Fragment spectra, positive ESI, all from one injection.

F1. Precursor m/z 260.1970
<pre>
84.045 : 0.20 = C4H6NO+
84.081 : 1.00 = C5H10N+
86.097 : 0.40 = C5H12N+
101.072 : 0.02
129.103 : 0.08 = C6H13N2O+
130.051 : 0.41 = C5H8NO3+
130.087 : 0.04
134.097 : 0.04
147.077 : 0.21
147.114 : 0.04
</pre>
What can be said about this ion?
[M+H]+ of C12H25N3O3; probably H-Lys-Leu-OH, CC(C)CC(NC(=O)C(N)CCCCN)C(=O)O or a near isomer. Likely class: Carboxylic acids and derivatives. RT 68 s.
Structure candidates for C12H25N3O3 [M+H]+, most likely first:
Lysyl-Isoleucine, CCC(C)C(NC(=O)C(N)CCCCN)C(=O)O (0.09)
isoleucyl-lysine, CCC(C)C(N)C(=O)NC(CCCCN)C(=O)O (0.05)
H-Lys-Leu-OH, CC(C)CC(NC(=O)C(N)CCCCN)C(=O)O (0.05)
6-amino-2-(2-aminohexanoylamino)hexanoic acid, CCCCC(N)C(=O)NC(CCCCN)C(=O)O (0.03)
other (0.78)

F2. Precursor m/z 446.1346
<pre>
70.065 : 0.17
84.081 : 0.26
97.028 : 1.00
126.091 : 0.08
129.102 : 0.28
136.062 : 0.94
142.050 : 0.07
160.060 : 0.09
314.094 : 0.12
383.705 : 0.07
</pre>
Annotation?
By mass alone: 160.060 C6H10NO4+, 142.050 C6H8NO3+, 136.062 C5H6N5+, 129.102 C6H13N2O+, 126.091 C7H12NO+, 97.028 C5H5O2+, 84.081 C5H10N+, 70.065 C4H8N+. RT 69 s.

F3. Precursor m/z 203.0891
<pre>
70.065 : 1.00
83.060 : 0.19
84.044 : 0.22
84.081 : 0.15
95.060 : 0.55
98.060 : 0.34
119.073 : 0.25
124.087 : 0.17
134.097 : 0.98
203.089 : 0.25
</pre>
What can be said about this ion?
By mass alone: 124.087 C6H10N3+, 98.060 C5H8NO+, 95.060 C5H7N2+, 84.081 C5H10N+, 84.044 C4H6NO+, 83.060 C4H7N2+, 70.065 C4H8N+. RT 69 s.

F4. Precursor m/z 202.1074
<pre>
60.044 : 0.39 = C2H6NO+
70.065 : 0.27 = C4H8N+
72.044 : 0.54 = C3H6NO+
84.044 : 0.43 = C4H6NO+
90.055 : 0.56 = C3H8NO2+
95.060 : 0.45
119.073 : 0.26 = C8H9N+•
124.076 : 0.50 = C7H10NO+
134.096 : 1.00
202.107 : 0.65 = C9H16NO4+ precursor
</pre>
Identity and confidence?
Composition C9H16NO4+; not identified further. RT 69 s.

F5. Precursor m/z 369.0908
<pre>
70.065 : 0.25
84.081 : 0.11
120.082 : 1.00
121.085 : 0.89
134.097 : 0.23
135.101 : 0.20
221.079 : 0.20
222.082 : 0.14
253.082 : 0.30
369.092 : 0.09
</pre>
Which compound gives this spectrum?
By mass alone: 135.101 C6H15O3+, 84.081 C5H10N+, 70.065 C4H8N+. RT 71 s.

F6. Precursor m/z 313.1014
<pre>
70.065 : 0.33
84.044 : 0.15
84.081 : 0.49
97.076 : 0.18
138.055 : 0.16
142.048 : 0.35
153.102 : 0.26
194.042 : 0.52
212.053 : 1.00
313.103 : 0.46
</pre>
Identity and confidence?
Ranked ion formulas (unconfirmed): C11H18N2NaO7+, score 0.31. By mass alone: 153.102 C8H13N2O+, 138.055 C7H8NO2+, 97.076 C5H9N2+, 84.081 C5H10N+, 84.044 C4H6NO+, 70.065 C4H8N+. RT 72 s.

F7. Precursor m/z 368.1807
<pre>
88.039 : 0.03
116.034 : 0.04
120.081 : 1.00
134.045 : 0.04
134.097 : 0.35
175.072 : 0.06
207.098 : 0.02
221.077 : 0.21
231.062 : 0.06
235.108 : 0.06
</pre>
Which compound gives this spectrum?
By mass alone: 134.097 C9H12N+, 120.081 C8H10N+. RT 74 s.

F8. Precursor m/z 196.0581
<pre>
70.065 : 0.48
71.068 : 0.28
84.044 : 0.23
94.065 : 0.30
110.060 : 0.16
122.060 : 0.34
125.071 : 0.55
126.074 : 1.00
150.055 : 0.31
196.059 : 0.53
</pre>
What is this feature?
Composition C7H11NNaO4+; not identified further. This ion alone may not settle the call. RT 74 s.

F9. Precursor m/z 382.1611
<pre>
116.034 : 0.03
120.081 : 0.93 = C8H10N+
130.050 : 0.02
134.097 : 1.00 = C9H12N+
171.077 : 0.25 = C7H11N2O3+
200.055 : 0.09 = C8H10NO5+
217.082 : 0.28 = C8H13N2O5+
221.077 : 0.03
235.108 : 0.05 = C12H15N2O3+
245.077 : 0.03
</pre>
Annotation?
Tentatively Phe-Ser-Glu, NC(Cc1ccccc1)C(=O)NC(CO)C(=O)NC(CCC(=O)O)C(=O)O or a related isomer (C17H23N3O7, [M+H]+). Likely class: Carboxylic acids and derivatives. RT 75 s.
Structure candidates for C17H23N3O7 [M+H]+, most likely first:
Phe-Glu-Ser, NC(Cc1ccccc1)C(=O)NC(CCC(=O)O)C(=O)NC(CO)C(=O)O (0.07)
Phe-Ser-Glu, NC(Cc1ccccc1)C(=O)NC(CO)C(=O)NC(CCC(=O)O)C(=O)O (0.06)
NC(Cc1ccccc1)C(=O)NC(CNC(CCC(=O)O)C(=O)O)C(=O)O (in silico) (0.04)
other (0.83)

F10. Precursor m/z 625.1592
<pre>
155.032 : 0.03
160.196 : 0.02
287.074 : 0.46 = C10H16NaO8+
305.084 : 0.03
419.116 : 1.00 = C15H24NaO12+
419.181 : 0.04
437.127 : 0.14
457.034 : 0.02
493.113 : 0.02
625.158 : 0.18 = C22H34NaO19+ precursor
</pre>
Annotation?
C22H34NaO19+; most likely C22H34O19 as [M+Na]+. No structure assigned. Likely class: Organooxygen compounds. RT 75 s.
Structure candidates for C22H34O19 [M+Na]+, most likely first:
Ribocitrin, O=C(O)CCC(CC(=O)O)(OC1OC(CO)C(OC2OC(CO)C(O)C2OC2OC(CO)C(O)C2O)C1O)C(=O)O (0.46)
O=C(O)CCC(CC(=O)O)(OC1OC(CO)C(OC2OC(CO)C(O)C2O)C1OC1OC(CO)C(O)C1O)C(=O)O (0.18)
other (0.36)

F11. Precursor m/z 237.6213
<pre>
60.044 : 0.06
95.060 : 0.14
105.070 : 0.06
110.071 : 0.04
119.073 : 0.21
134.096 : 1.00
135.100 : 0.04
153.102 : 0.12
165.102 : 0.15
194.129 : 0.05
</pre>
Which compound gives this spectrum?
No annotation. RT 76 s.

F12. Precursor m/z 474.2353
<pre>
70.065 : 0.13 = C4H8N+
134.096 : 0.75 = C9H12N+
165.102 : 0.19 = C9H13N2O+
180.113 : 0.28 = C9H14N3O+
194.129 : 0.30 = C10H16N3O+
226.119 : 1.00 = C10H16N3O3+
267.145 : 0.10 = C12H19N4O3+
279.144 : 0.12 = C13H19N4O3+
295.140 : 0.21 = C13H19N4O4+
313.151 : 0.32 = C13H21N4O5+
</pre>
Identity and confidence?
C23H32N5O6+; most likely C23H31N5O6 as [M+H]+. No structure assigned. Likely class: Carboxylic acids and derivatives. RT 76 s.

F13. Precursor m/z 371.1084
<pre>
70.065 : 0.42 = C4H8N+
84.044 : 0.46 = C4H6NO+
118.086 : 0.68 = C5H12NO2+
126.055 : 0.34 = C6H8NO2+
171.077 : 0.34 = C7H11N2O3+
172.061 : 0.40 = C7H10NO4+
237.087 : 1.00 = C11H13N2O4+
254.162 : 0.42
255.098 : 0.48 = C11H15N2O5+
307.093 : 0.39 = C14H15N2O6+
</pre>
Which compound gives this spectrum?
C15H19N2O9+; most likely C15H18N2O9 as [M+H]+. No structure assigned. RT 77 s.

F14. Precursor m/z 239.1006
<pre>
70.065 : 0.05 = C4H8N+
84.081 : 0.10 = C5H10N+
87.044 : 0.09 = C4H7O2+
94.029 : 0.03
151.084 : 1.00 = C6H12N2NaO+
152.068 : 0.31 = C6H11NNaO2+
153.102 : 0.06 = C8H13N2O+
165.100 : 0.04
197.089 : 0.15 = C7H14N2NaO3+
239.100 : 0.47 = C9H16N2NaO4+ precursor
</pre>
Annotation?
Likely 2,5-Bis(acetylamino)pentanoic acid, CC(=O)NCCCC(NC(C)=O)C(=O)O (C9H16N2O4, [M+Na]+). Likely class: Carboxylic acids and derivatives. RT 78 s.
Structure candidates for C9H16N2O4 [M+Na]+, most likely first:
2,5-Bis(acetylamino)pentanoic acid, CC(=O)NCCCC(NC(C)=O)C(=O)O (0.71)
other (0.29)

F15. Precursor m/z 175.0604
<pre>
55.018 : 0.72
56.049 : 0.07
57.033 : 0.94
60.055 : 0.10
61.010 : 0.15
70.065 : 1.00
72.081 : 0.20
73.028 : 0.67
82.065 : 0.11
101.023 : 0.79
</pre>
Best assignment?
By mass alone: 101.023 C4H5O3+, 82.065 C5H8N+, 73.028 C3H5O2+, 70.065 C4H8N+, 57.033 C3H5O+, 56.049 C3H6N+, 55.018 C3H3O+. RT 79 s.

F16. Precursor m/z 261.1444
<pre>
84.044 : 0.21 = C4H6NO+
86.096 : 1.00 = C5H12N+
90.055 : 0.03
102.055 : 0.05 = C4H8NO2+
110.060 : 0.01
120.081 : 0.02
128.071 : 0.03
130.050 : 0.26 = C5H8NO3+
148.061 : 0.12 = C5H10NO4+
156.066 : 0.06 = C7H10NO3+
</pre>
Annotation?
[M+H]+ of C11H20N2O5; probably Leu-Glu, CC(C)CC(N)C(=O)NC(CCC(=O)O)C(=O)O or a near isomer. Likely class: Carboxylic acids and derivatives. RT 79 s.
Structure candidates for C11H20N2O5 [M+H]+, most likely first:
Leu-Glu, CC(C)CC(N)C(=O)NC(CCC(=O)O)C(=O)O (0.88)
other (0.12)

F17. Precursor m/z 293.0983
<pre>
84.081 : 0.50 = C5H10N+
86.096 : 0.46 = C5H12N+
88.039 : 0.87 = C3H6NO2+
100.039 : 0.78 = C4H6NO2+
101.043 : 0.64
120.081 : 0.30 = C8H10N+
160.061 : 0.50 = C6H10NO4+
161.064 : 0.60
197.054 : 1.00
230.139 : 0.31
</pre>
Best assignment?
C10H17N2O8+; most likely C10H16N2O8 as [M+H]+. No structure assigned. Likely class: Carboxylic acids and derivatives. RT 79 s.
Structure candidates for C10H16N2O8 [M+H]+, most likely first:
EDTA, O=C(O)CN(CCN(CC(=O)O)CC(=O)O)CC(=O)O (0.30)
EDDS, O=C(O)CC(NCCNC(CC(=O)O)C(=O)O)C(=O)O (0.20)
NC(CC(=O)O)C(=O)OCCOC(=O)C(N)CC(=O)O (0.14)
CC(NC(CC(=O)O)C(=O)O)NC(CC(=O)O)C(=O)O (0.04)
other (0.32)

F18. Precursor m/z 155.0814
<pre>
70.065 : 1.00 = C4H8N+
72.937 : 0.71
82.065 : 0.31 = C5H8N+
85.039 : 0.05 = C3H5N2O+
90.947 : 0.31
98.060 : 0.02
99.091 : 0.07 = C5H11N2+
113.964 : 0.20
127.086 : 0.13 = C6H11N2O+
155.081 : 0.26 = C7H11N2O2+ precursor
</pre>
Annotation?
[M+H]+ of C7H10N2O2; probably Cyclo-prolylglycine, O=C1NCC(=O)N2CCCC12 or a near isomer. Likely class: Carboxylic acids and derivatives. RT 80 s.
Structure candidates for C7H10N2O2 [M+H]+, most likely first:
Cyclo-prolylglycine, O=C1NCC(=O)N2CCCC12 (0.81)
other (0.19)

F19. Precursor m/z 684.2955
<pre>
127.087 : 0.18 = C6H11N2O+
155.082 : 0.25 = C7H11N2O2+
212.103 : 0.45 = C9H14N3O3+
269.125 : 0.25
309.121 : 0.20 = C14H13N8O+
326.146 : 0.23
359.157 : 1.00
416.179 : 0.45
570.255 : 0.34
684.296 : 0.28 = C27H42N9O12+ precursor
</pre>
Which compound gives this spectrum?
Ion formula probably C27H42N9O12+. RT 80 s.

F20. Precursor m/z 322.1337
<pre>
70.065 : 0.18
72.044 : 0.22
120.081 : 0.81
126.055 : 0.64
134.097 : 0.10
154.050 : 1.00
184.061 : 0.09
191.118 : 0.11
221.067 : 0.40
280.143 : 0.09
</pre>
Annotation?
By mass alone: 134.097 C9H12N+, 126.055 C6H8NO2+, 120.081 C8H10N+, 72.044 C3H6NO+, 70.065 C4H8N+. RT 81 s.

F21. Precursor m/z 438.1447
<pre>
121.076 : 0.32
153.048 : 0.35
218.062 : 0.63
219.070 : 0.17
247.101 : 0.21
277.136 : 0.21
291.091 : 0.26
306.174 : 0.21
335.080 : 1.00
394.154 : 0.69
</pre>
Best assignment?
Ranked ion formulas (unconfirmed): C18H24N5O6S+, score 0.40. Mass differences fit CO2 to 394.154. By mass alone: 121.076 C7H9N2+. RT 81 s.

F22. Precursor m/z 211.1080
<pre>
60.044 : 0.02
70.065 : 0.11 = C4H8N+
86.096 : 0.03
98.060 : 0.03
124.076 : 0.07 = C7H10NO+
134.060 : 0.75 = C8H8NO+
140.071 : 0.13 = C7H10NO2+
151.087 : 0.05 = C8H11N2O+
152.071 : 1.00 = C8H10NO2+
211.108 : 0.07 = C10H15N2O3+ precursor
</pre>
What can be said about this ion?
Tentatively CC(=O)NCc1c(CO)cnc(C)c1O (C10H14N2O3, [M+H]+). Likely class: Pyridines and derivatives. RT 82 s.
Structure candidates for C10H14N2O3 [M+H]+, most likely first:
CC(=O)NCc1c(CO)cnc(C)c1O (0.64)
CC(=O)NCc1c(C)cc(C)n(O)c1=O (0.04)
CC(=O)OCc1cnc(C)c(O)c1CN (0.04)
other (0.28)

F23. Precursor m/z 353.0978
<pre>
84.044 : 0.25 = C4H6NO+
85.028 : 0.28 = C4H5O2+
171.077 : 0.22 = C7H11N2O3+
176.058 : 0.27 = C9H8N2O2+•
177.066 : 0.71 = C9H9N2O2+
178.050 : 0.34 = C9H8NO3+
215.082 : 0.22 = C12H11N2O2+
223.072 : 0.39 = C10H11N2O4+
261.088 : 0.79 = C13H13N2O4+
307.094 : 1.00
</pre>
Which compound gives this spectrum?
Composition C15H17N2O8+; not identified further. RT 83 s.

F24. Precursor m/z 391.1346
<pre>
71.049 : 0.21 = C4H7O+
100.039 : 0.19 = C4H6NO2+
114.055 : 0.07 = C5H8NO2+
142.050 : 0.14 = C6H8NO3+
149.023 : 0.34 = C8H5O3+
159.113 : 0.11 = C7H15N2O2+
160.060 : 1.00 = C6H10NO4+
203.103 : 0.17 = C8H15N2O4+
258.097 : 0.07 = C11H16NO6+
293.099 : 0.72 = C10H17N2O8+
</pre>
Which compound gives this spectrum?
Ion formula probably C15H23N2O10+. RT 83 s.

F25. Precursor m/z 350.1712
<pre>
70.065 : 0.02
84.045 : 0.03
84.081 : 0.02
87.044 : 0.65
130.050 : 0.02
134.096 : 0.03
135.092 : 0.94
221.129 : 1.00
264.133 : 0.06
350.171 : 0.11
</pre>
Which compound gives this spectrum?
Ranked ion formulas (unconfirmed): C17H24N3O5+, score 0.89. The first would be C17H23N3O5 as [M+H]+. If C17H24N3O5+: peaks explained: 264.133 C13H18N3O3+, 221.129 C12H17N2O2+, 135.092 C8H11N2+, 87.044 C4H7O2+. Mass differences fit C5H7NO3 to 221.129. RT 85 s.

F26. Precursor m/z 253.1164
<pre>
119.049 : 0.05 = C8H7O+
120.081 : 0.12 = C8H10N+
123.044 : 0.06 = C7H7O2+
136.076 : 0.22 = C8H10NO+
165.055 : 0.10 = C9H9O3+
165.100 : 1.00 = C7H14N2NaO+
166.084 : 0.27 = C7H13NNaO2+
182.081 : 0.07 = C9H12NO3+
211.106 : 0.06 = C8H16N2NaO3+
253.116 : 0.41 = C10H18N2NaO4+ precursor
</pre>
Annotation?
Tentatively N,N'-Diacetyl-lysine, CC(=O)NCCCCC(NC(C)=O)C(=O)O (C10H18N2O4, [M+Na]+). Likely class: Carboxylic acids and derivatives. RT 86 s.
Structure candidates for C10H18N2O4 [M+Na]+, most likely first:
N,N'-Diacetyl-lysine, CC(=O)NCCCCC(NC(C)=O)C(=O)O (0.53)
other (0.47)

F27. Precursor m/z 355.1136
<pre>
70.065 : 0.10 = C4H8N+
84.045 : 0.10 = C4H6NO+
96.045 : 0.19 = C5H6NO+
134.061 : 1.00 = C8H8NO+
162.056 : 0.60
180.067 : 0.51
181.135 : 0.10
208.062 : 0.20 = C13H8N2O+•
225.089 : 0.10
309.110 : 0.09
</pre>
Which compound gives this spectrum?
Ion formula probably C15H19N2O8+. This ion alone may not settle the call. RT 87 s.

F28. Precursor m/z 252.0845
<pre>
82.052 : 0.07
84.044 : 0.09 = C4H6NO+
86.096 : 0.18 = C5H12N+
87.100 : 0.09
110.071 : 1.00
111.075 : 0.61
136.062 : 0.13
179.137 : 0.21
194.043 : 0.23 = C7H9NNaO4+
252.085 : 0.19 = C10H15NNaO5+ precursor
</pre>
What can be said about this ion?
Ion formula probably C10H15NNaO5+. This ion alone may not settle the call. RT 88 s.

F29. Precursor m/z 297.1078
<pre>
85.039 : 0.42 = C3H5N2O+
88.039 : 0.34 = C3H6NO2+
107.049 : 0.16 = C7H7O+
119.049 : 0.22 = C8H7O+
123.044 : 0.23 = C7H7O2+
136.076 : 1.00 = C8H10NO+
143.118 : 0.68
147.044 : 0.17 = C9H7O2+
165.055 : 0.47 = C9H9O3+
182.081 : 0.22 = C9H12NO3+
</pre>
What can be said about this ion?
Tentatively Aspartyltyrosine, NC(CC(=O)O)C(=O)NC(Cc1ccc(O)cc1)C(=O)O or a related isomer (C13H16N2O6, [M+H]+). Likely class: Carboxylic acids and derivatives. RT 88 s.
Structure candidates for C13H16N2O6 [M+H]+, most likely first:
Aspartyltyrosine, NC(CC(=O)O)C(=O)NC(Cc1ccc(O)cc1)C(=O)O (0.62)
other (0.38)

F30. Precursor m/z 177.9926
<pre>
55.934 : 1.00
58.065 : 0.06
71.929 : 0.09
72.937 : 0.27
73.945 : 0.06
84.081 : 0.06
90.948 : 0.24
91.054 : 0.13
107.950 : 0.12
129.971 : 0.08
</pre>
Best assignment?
Likely inorganic or metal-containing ion. RT 90 s.

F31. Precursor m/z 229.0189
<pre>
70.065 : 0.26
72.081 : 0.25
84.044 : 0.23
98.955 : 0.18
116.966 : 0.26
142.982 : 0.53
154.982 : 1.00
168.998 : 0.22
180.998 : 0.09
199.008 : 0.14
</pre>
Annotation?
Mass differences fit CH2O to 199.008, C2H4O2 to 168.998. RT 91 s.

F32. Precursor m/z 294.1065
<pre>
84.044 : 0.18 = C4H6NO+
84.081 : 0.59 = C5H10N+
120.081 : 1.00 = C8H10N+
129.102 : 0.08 = C6H13N2O+
130.050 : 0.47 = C5H8NO3+
131.049 : 0.03
147.076 : 0.28 = C5H11N2O3+
147.113 : 0.03
197.053 : 0.04 = C6H10N2NaO4+
294.107 : 0.03 = C11H17N3NaO5+ precursor
</pre>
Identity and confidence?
C11H17N3NaO5+; most likely C11H17N3O5 as [M+Na]+. No structure assigned. This ion alone may not settle the call. RT 92 s.

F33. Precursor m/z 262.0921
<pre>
55.018 : 0.12 = C3H3O+
70.065 : 0.13 = C4H8N+
84.081 : 0.08 = C5H10N+
98.060 : 1.00 = C5H8NO+
101.023 : 0.21 = C4H5O3+
116.071 : 0.25 = C5H10NO2+
138.055 : 0.20 = C7H8NO2+
144.066 : 0.58 = C6H10NO3+
152.071 : 0.08 = C8H10NO2+
180.066 : 0.11 = C9H10NO3+
</pre>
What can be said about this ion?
Likely 2-(3-carboxypropanoylamino)hexanedioic acid, O=C(O)CCCC(NC(=O)CCC(=O)O)C(=O)O (C10H15NO7, [M+H]+). Likely class: Carboxylic acids and derivatives. RT 92 s.
Structure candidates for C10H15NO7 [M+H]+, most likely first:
2-(3-carboxypropanoylamino)hexanedioic acid, O=C(O)CCCC(NC(=O)CCC(=O)O)C(=O)O (0.74)
other (0.26)

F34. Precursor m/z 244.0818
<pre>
55.018 : 0.13 = C3H3O+
60.056 : 0.17
70.065 : 1.00 = C4H8N+
84.081 : 0.13 = C5H10N+
98.060 : 0.50 = C5H8NO+
112.076 : 0.21 = C6H10NO+
134.097 : 0.21
138.055 : 0.55 = C7H8NO2+
152.071 : 0.18 = C8H10NO2+
180.066 : 0.12 = C9H10NO3+
</pre>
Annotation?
Tentatively 2-(3-carboxypropanoylamino)hexanedioic acid, O=C(O)CCCC(NC(=O)CCC(=O)O)C(=O)O (C10H15NO7, [M+H-H2O]+). Likely class: Carboxylic acids and derivatives. RT 94 s.
Structure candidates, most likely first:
2-(3-carboxypropanoylamino)hexanedioic acid, O=C(O)CCCC(NC(=O)CCC(=O)O)C(=O)O as [M+H-H2O]+ (0.56)
2-(2,5-dioxopyrrolidin-1-yl)hexanedioic acid, O=C(O)CCCC(C(=O)O)N1C(=O)CCC1=O as [M+H]+ (0.04)
other (0.40)

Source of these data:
Organism or sample type: Amycolatopsis japonicum
MS platform: Orbitrap ID-X
Preparation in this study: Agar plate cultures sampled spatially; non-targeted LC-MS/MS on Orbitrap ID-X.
Setting: agar plate
Dataset: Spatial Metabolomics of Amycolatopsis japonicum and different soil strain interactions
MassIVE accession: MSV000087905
